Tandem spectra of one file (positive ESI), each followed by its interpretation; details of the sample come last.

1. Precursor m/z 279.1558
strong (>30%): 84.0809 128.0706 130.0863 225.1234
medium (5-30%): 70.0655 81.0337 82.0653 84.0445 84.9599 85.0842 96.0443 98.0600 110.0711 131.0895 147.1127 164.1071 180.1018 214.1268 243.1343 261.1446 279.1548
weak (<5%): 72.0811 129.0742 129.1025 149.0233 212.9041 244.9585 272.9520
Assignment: Ion C11H23N2O6+, likely [M+H]+ of C11H22N2O6; structure open. Retention time: 14 s.
Candidates for C11H22N2O6 [M+H]+, with the chance of each: NC(CCCCNCC(=O)C(O)C(O)CO)C(=O)O 0.15; none of these 0.85
Peak assignments: 279.1548: C11H23N2O6+ precursor; 261.1446: C11H21N2O5+; 243.1343: C11H19N2O4+; 225.1234: C11H17N2O3+; 180.1018: C10H14NO2+; 164.1071: C10H14NO+; 149.0233: C8H5O3+; 147.1127: C6H15N2O2+; 130.0863: C6H12NO2+; 129.1025: C6H13N2O+; 128.0706: C6H10NO2+; 98.0600: C5H8NO+; 96.0443: C5H6NO+; 84.0809: C5H10N+; 84.0445: C4H6NO+; 82.0653: C5H8N+; 81.0337: C5H5O+; 72.0811: C4H10N+; 70.0655: C4H8N+

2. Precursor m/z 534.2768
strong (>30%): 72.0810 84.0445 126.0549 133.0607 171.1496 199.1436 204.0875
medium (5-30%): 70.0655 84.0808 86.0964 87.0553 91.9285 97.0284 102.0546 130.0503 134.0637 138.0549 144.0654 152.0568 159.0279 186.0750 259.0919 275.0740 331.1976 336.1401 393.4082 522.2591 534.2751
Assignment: Ion C22H40N5O10+, likely [M+H]+ of C22H39N5O10; structure open. Retention time: 26 s.
Candidates for C22H39N5O10 [M+H]+, with the chance of each: CC(=O)NC1C(NC(=O)CC(NC(=O)C(NC(=O)C(N)C(C)C)C(C)C)C(=O)O)OC(CO)C(O)C1O (in silico) 0.11; none of these 0.89
Peak assignments: 534.2751: C22H40N5O10+ precursor; 336.1401: C12H22N3O8+; 331.1976: C14H27N4O5+; 259.0919: C10H15N2O6+; 199.1436: C10H19N2O2+; 186.0750: C8H12NO4+; 171.1496: C9H19N2O+; 159.0279: C6H7O5+; 152.0568: C5H6N5O+; 144.0654: C6H10NO3+; 138.0549: C7H8NO2+; 133.0607: C4H9N2O3+; 130.0503: C5H8NO3+; 126.0549: C6H8NO2+; 102.0546: C4H8NO2+; 97.0284: C5H5O2+; 87.0553: C3H7N2O+; 86.0964: C5H12N+; 84.0808: C5H10N+; 84.0445: C4H6NO+; 72.0810: C4H10N+; 70.0655: C4H8N+

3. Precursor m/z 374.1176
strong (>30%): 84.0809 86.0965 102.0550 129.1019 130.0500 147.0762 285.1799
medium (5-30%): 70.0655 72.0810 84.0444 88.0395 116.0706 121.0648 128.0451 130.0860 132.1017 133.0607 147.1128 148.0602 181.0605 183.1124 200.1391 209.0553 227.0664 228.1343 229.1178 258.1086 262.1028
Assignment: Ion C14H20N3O9+, likely [M+H]+ of C14H19N3O9; structure open. Retention time: 26 s.
Peak assignments: 262.1028: C9H16N3O6+; 258.1086: C10H16N3O5+; 229.1178: C10H17N2O4+; 228.1343: C10H18N3O3+; 227.0664: C9H11N2O5+; 209.0553: C9H9N2O4+; 183.1124: C9H15N2O2+; 181.0605: C8H9N2O3+; 148.0602: C5H10NO4+; 147.1128: C6H15N2O2+; 147.0762: C5H11N2O3+; 133.0607: C4H9N2O3+; 132.1017: C6H14NO2+; 130.0860: C6H12NO2+; 130.0500: C5H8NO3+; 129.1019: C6H13N2O+; 128.0451: C4H6N3O2+; 121.0648: C8H9O+; 116.0706: C5H10NO2+; 102.0550: C4H8NO2+; 88.0395: C3H6NO2+; 86.0965: C5H12N+; 84.0809: C5H10N+; 84.0444: C4H6NO+; 72.0810: C4H10N+; 70.0655: C4H8N+

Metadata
Sample origin: Mus musculus
MS platform: Q Exactive
Study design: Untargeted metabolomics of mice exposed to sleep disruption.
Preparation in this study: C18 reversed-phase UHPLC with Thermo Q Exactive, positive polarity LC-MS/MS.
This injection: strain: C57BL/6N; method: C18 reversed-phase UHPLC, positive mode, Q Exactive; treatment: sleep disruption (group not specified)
Dataset: ONR MouseStudy
